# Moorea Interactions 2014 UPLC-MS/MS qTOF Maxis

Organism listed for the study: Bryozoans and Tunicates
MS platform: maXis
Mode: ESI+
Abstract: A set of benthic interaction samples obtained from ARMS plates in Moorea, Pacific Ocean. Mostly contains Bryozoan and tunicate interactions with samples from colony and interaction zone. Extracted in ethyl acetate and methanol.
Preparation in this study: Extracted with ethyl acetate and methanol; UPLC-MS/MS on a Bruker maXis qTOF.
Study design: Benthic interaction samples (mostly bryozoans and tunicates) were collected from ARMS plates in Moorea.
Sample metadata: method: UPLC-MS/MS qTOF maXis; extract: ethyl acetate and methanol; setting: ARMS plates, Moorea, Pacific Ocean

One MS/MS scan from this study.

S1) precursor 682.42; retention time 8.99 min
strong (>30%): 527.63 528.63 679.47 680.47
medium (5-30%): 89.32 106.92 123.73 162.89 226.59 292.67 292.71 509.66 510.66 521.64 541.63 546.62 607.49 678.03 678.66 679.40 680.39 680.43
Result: Best ion formula, uncertain: C29H64NO16+. The call may need more than this one scan.
